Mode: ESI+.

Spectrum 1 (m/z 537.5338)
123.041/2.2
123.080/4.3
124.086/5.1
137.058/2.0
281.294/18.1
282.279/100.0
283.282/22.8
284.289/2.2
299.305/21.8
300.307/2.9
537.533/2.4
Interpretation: Tentatively N-[2-(hexadecanoylamino)ethyl]hexadecanamide, CCCCCCCCCCCCCCCC(=O)NCCNC(=O)CCCCCCCCCCCCCCC or a related isomer (C34H68N2O2, [M+H]+). Class: Fatty Acyls. Estimated probability 0.67. RT = 704 s.
Possible structures for C34H68N2O2 [M+H]+ (probability): N-[2-(hexadecanoylamino)ethyl]hexadecanamide, CCCCCCCCCCCCCCCC(=O)NCCNC(=O)CCCCCCCCCCCCCCC (0.67); not listed (0.33)
Assigned peaks: m/z 537.533 C34H69N2O2+ (precursor); m/z 299.305 C18H39N2O+; m/z 282.279 C18H36NO+; m/z 281.294 C18H37N2+

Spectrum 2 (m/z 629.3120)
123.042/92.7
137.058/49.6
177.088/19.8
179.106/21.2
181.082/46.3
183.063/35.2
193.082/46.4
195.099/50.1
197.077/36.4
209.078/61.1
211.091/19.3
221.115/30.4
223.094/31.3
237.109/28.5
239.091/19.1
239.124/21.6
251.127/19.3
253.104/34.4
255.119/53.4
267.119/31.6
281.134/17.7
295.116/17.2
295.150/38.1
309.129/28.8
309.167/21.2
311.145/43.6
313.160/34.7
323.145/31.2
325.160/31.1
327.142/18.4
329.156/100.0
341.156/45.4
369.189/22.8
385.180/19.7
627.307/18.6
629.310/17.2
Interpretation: Ranked ion formulas (unconfirmed): C29H50NaO13+, score 0.10. RT = 769 s

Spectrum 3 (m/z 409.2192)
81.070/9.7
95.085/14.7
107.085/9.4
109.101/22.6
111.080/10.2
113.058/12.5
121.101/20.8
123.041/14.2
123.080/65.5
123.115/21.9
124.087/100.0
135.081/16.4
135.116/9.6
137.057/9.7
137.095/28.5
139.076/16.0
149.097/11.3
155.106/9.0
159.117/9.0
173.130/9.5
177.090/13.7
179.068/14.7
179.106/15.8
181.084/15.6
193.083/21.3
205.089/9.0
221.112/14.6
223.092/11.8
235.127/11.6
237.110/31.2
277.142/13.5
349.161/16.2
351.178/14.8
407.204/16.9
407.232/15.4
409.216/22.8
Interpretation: Ion formula probably C20H34NaO7+. The call may need more than this one scan. Estimated probability 0.65. RT = 688 s.
Assigned peaks: m/z 409.216 C20H34NaO7+ (precursor); m/z 349.161 C17H26NaO6+; m/z 277.142 C14H22NaO4+; m/z 223.092 C10H16NaO4+; m/z 193.083 C9H14NaO3+; m/z 179.106 C11H15O2+; m/z 179.068 C8H12NaO3+; m/z 159.117 C12H15+; m/z 149.097 C10H13O+; m/z 139.076 C8H11O2+; m/z 137.095 C9H13O+; m/z 137.057 C6H10NaO2+; m/z 135.081 C9H11O+; m/z 123.041 C5H8NaO2+; m/z 121.101 C9H13+; m/z 109.101 C8H13+; m/z 95.085 C7H11+; m/z 81.070 C6H9+

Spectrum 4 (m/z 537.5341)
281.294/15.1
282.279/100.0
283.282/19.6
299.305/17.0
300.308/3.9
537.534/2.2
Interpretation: Tentatively N-[2-(hexadecanoylamino)ethyl]hexadecanamide, CCCCCCCCCCCCCCCC(=O)NCCNC(=O)CCCCCCCCCCCCCCC or a related isomer (C34H68N2O2, [M+H]+). Class: Fatty Acyls. Estimated probability 0.68. RT = 708 s.
Possible structures for C34H68N2O2 [M+H]+ (probability): N-[2-(hexadecanoylamino)ethyl]hexadecanamide, CCCCCCCCCCCCCCCC(=O)NCCNC(=O)CCCCCCCCCCCCCCC (0.68); not listed (0.32)
Assigned peaks: m/z 537.534 C34H69N2O2+ (precursor); m/z 299.305 C18H39N2O+; m/z 282.279 C18H36NO+; m/z 281.294 C18H37N2+

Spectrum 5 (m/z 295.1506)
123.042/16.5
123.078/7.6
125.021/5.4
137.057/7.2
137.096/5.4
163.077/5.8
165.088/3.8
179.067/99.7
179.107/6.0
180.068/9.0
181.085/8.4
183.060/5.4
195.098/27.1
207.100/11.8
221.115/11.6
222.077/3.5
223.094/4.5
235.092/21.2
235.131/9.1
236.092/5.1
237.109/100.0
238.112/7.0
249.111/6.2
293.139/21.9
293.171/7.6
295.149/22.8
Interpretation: Ion formula probably C14H24NaO5+. Estimated probability 0.80. RT = 757 s.
Possible structures for C14H24O5 [M+Na]+ (probability): 1,2-bis[(4S)-2,2-dimethyl-1,3-dioxolan-4-yl]but-3-en-2-ol, C=CC(O)(CC1COC(C)(C)O1)C1COC(C)(C)O1 (0.16); not listed (0.84)
Assigned peaks: m/z 295.149 C14H24NaO5+ (precursor); m/z 249.111 C12H18NaO4+; m/z 237.109 C11H18NaO4+; m/z 235.131 C12H20NaO3+; m/z 235.092 C11H16NaO4+; m/z 223.094 C10H16NaO4+; m/z 221.115 C11H18NaO3+; m/z 195.098 C9H16NaO3+; m/z 179.107 C11H15O2+; m/z 179.067 C8H12NaO3+; m/z 137.096 C9H13O+; m/z 137.057 C6H10NaO2+; m/z 125.021 C4H6NaO3+; m/z 123.042 C5H8NaO2+

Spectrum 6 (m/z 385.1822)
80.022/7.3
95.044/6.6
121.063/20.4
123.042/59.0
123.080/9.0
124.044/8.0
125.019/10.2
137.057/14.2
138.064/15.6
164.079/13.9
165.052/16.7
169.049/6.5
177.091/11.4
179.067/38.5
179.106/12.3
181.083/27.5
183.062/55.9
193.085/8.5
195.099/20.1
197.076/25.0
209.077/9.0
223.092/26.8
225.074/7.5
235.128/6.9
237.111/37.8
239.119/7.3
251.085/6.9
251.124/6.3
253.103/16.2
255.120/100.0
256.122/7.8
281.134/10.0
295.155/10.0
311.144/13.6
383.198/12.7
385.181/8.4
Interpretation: Ion formula probably C17H30NaO8+. Estimated probability 0.60. RT = 758 s.
Assigned peaks: m/z 385.181 C17H30NaO8+ (precursor); m/z 311.144 C14H24NaO6+; m/z 295.155 C16H23O5+; m/z 281.134 C13H22NaO5+; m/z 255.120 C11H20NaO5+; m/z 253.103 C11H18NaO5+; m/z 251.124 C12H20NaO4+; m/z 237.111 C11H18NaO4+; m/z 225.074 C9H14NaO5+; m/z 223.092 C10H16NaO4+; m/z 209.077 C9H14NaO4+; m/z 195.099 C9H16NaO3+; m/z 183.062 C7H12NaO4+; m/z 181.083 C8H14NaO3+; m/z 179.067 C8H12NaO3+; m/z 177.091 C11H13O2+; m/z 169.049 C8H9O4+; m/z 165.052 C7H10NaO3+; m/z 137.057 C6H10NaO2+; m/z 123.042 C5H8NaO2+; m/z 121.063 C6H10NaO+

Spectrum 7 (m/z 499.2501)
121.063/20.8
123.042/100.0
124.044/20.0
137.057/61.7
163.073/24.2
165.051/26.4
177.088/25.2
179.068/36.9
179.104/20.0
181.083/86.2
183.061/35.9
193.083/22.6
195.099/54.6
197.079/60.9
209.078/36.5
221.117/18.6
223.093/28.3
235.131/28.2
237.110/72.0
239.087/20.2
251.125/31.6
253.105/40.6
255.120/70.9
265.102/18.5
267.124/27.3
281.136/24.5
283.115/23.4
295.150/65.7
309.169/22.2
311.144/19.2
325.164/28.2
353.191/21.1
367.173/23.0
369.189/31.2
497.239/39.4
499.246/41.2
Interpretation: Mass differences fit C6H10O4 to 353.191. Ranked ion formulas (unconfirmed): C23H40NaO10+, score 0.11. RT = 773 s

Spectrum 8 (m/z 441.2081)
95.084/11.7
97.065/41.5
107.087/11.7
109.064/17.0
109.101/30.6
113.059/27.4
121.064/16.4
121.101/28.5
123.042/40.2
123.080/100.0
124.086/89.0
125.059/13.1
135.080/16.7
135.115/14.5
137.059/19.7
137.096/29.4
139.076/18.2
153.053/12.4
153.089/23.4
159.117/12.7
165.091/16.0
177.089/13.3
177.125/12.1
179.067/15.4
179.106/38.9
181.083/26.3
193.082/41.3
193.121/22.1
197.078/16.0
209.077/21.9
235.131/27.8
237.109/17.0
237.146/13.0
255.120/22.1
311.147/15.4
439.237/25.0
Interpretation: Low-mass fragments fit 159.117 C12H15+, 107.087 C8H11+. Ranked ion formulas (unconfirmed): C20H34NaO9+, score 0.09. RT = 697 s

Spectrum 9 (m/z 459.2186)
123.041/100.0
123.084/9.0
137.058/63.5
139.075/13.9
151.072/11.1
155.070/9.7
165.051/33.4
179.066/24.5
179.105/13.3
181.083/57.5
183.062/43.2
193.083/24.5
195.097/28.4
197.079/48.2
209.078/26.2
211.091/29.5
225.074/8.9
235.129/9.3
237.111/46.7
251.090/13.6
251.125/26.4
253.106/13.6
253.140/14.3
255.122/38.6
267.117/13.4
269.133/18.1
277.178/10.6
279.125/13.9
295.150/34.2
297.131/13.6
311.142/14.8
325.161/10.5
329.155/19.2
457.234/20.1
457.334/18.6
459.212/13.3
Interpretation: Not annotated. RT = 752 s

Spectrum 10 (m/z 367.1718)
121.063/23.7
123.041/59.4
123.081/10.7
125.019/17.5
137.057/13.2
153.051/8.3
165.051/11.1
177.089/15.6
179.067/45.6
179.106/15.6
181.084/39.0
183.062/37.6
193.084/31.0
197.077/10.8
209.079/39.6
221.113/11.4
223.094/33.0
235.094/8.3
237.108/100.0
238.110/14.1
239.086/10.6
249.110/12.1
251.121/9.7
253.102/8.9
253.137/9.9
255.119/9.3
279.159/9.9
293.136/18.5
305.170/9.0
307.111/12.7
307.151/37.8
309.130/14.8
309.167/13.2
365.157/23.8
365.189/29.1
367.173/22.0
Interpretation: Ion formula probably C17H28NaO7+. The call may need more than this one scan. Estimated probability 0.69. RT = 762 s.
Assigned peaks: m/z 367.173 C17H28NaO7+ (precursor); m/z 307.151 C15H24NaO5+; m/z 305.170 C16H26NaO4+; m/z 255.119 C11H20NaO5+; m/z 253.102 C11H18NaO5+; m/z 237.108 C11H18NaO4+; m/z 235.094 C11H16NaO4+; m/z 223.094 C10H16NaO4+; m/z 221.113 C11H18NaO3+; m/z 197.077 C8H14NaO4+; m/z 193.084 C9H14NaO3+; m/z 183.062 C7H12NaO4+; m/z 181.084 C8H14NaO3+; m/z 179.106 C11H15O2+; m/z 179.067 C8H12NaO3+; m/z 177.089 C9H14NaO2+; m/z 165.051 C7H10NaO3+; m/z 153.051 C6H10NaO3+; m/z 137.057 C6H10NaO2+; m/z 123.041 C5H8NaO2+; m/z 121.063 C6H10NaO+

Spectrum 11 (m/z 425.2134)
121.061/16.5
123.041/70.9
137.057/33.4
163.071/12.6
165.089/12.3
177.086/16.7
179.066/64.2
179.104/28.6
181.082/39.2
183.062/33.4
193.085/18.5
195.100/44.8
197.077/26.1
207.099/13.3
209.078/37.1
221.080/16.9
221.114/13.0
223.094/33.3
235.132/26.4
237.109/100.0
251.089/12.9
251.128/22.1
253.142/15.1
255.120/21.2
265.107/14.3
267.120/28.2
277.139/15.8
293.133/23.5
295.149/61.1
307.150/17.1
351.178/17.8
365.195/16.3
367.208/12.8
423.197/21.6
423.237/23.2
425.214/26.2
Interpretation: Ion C20H34NaO8+, likely [M+Na]+ of C20H34O8; structure open. Estimated probability 0.90. RT = 772 s.
Assigned peaks: m/z 425.214 C20H34NaO8+ (precursor); m/z 367.208 C18H32NaO6+; m/z 365.195 C18H30NaO6+; m/z 307.150 C15H24NaO5+; m/z 295.149 C14H24NaO5+; m/z 293.133 C14H22NaO5+; m/z 277.139 C14H22NaO4+; m/z 267.120 C12H20NaO5+; m/z 265.107 C12H18NaO5+; m/z 251.089 C11H16NaO5+; m/z 237.109 C11H18NaO4+; m/z 221.114 C11H18NaO3+; m/z 209.078 C9H14NaO4+; m/z 207.099 C10H16NaO3+; m/z 197.077 C8H14NaO4+; m/z 183.062 C7H12NaO4+; m/z 181.082 C8H14NaO3+; m/z 179.104 C9H16NaO2+; m/z 179.066 C8H12NaO3+; m/z 165.089 C8H14NaO2+; m/z 137.057 C6H10NaO2+; m/z 123.041 C5H8NaO2+; m/z 121.061 C6H10NaO+

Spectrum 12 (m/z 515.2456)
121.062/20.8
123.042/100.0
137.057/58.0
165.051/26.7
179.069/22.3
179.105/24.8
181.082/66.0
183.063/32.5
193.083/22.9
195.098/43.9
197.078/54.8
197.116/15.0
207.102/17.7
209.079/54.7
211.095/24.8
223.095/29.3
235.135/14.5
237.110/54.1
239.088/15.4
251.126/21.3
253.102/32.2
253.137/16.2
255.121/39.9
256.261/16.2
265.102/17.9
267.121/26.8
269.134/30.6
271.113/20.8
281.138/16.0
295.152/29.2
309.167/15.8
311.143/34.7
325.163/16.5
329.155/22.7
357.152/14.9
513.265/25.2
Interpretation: Ion formula probably C21H35N6O9+. The call may need more than this one scan. Estimated probability 0.66. RT = 776 s.
Assigned peaks: m/z 253.137 C9H21N2O6+; m/z 235.135 C14H19O3+; m/z 207.102 C12H15O3+; m/z 179.105 C7H11N6+; m/z 121.062 C3H9N2O3+

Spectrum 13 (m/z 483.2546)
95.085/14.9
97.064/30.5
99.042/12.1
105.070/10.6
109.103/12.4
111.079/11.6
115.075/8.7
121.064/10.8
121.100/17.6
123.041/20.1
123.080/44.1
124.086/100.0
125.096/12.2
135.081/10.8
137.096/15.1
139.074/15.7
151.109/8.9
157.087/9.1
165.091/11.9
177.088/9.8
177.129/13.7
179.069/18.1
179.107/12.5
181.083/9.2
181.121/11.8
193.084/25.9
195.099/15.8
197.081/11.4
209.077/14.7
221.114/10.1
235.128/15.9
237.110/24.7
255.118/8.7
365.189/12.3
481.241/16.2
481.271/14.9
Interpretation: Low-mass fragments fit 105.070 C8H9+. RT = 714 s

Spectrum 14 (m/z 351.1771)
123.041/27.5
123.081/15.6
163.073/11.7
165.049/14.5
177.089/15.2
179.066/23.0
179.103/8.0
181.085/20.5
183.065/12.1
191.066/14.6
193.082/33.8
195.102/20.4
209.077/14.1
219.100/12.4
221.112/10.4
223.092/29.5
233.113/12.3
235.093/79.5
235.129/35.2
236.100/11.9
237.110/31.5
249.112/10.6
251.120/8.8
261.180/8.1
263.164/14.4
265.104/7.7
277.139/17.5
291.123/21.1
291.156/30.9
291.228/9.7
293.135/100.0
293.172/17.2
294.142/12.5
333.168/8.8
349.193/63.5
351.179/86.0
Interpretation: Ion C17H28NaO6+, likely [M+Na]+ of C17H28O6; structure open. Estimated probability 0.81. RT = 776 s.
Assigned peaks: m/z 351.179 C17H28NaO6+ (precursor); m/z 333.168 C17H26NaO5+; m/z 293.135 C14H22NaO5+; m/z 291.156 C15H24NaO4+; m/z 291.123 C14H20NaO5+; m/z 277.139 C14H22NaO4+; m/z 265.104 C12H18NaO5+; m/z 261.180 C15H26NaO2+; m/z 235.129 C12H20NaO3+; m/z 235.093 C11H16NaO4+; m/z 233.113 C12H18NaO3+; m/z 223.092 C10H16NaO4+; m/z 219.100 C11H16NaO3+; m/z 209.077 C9H14NaO4+; m/z 195.102 C11H15O3+; m/z 193.082 C9H14NaO3+; m/z 191.066 C9H12NaO3+; m/z 183.065 C9H11O4+; m/z 179.103 C9H16NaO2+; m/z 179.066 C8H12NaO3+; m/z 177.089 C9H14NaO2+; m/z 163.073 C8H12NaO2+; m/z 123.041 C5H8NaO2+

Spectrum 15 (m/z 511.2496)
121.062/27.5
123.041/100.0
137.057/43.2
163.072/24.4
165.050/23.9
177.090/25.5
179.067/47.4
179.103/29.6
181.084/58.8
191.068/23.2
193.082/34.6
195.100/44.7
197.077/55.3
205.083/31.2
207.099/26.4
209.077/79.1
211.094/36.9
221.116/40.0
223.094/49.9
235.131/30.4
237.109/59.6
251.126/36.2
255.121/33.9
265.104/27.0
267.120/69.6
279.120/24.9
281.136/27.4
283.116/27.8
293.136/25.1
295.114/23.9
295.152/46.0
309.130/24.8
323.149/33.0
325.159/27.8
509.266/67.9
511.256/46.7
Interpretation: Ranked ion formulas (unconfirmed): C24H40NaO10+, score 0.09. RT = 779 s

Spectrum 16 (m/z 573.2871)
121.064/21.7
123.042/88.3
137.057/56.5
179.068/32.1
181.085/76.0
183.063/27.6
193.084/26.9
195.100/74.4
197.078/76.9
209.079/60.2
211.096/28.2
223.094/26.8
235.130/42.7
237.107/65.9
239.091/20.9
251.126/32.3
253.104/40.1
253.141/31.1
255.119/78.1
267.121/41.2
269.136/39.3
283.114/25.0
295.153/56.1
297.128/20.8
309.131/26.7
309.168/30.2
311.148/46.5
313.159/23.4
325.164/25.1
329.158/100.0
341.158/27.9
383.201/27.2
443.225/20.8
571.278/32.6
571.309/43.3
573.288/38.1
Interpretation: Ranked ion formulas (unconfirmed): C26H46NaO12+, score 0.11. RT = 782 s

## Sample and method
Organism or sample type: Homo sapiens
Instrument: maXis
Study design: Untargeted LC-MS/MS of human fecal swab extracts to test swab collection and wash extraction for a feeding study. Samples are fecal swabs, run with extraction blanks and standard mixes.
Preparation in this study: Dry fecal swabs extracted with 90% ethanol, resuspended in 50% methanol; internal standards sulfonamides; C18 reverse-phase UHPLC, Bruker maXis Impact HD, positive ESI.
Method: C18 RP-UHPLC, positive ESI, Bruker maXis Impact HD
Material: feces (swab extract)
Extract: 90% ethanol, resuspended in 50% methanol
Project: feeding study
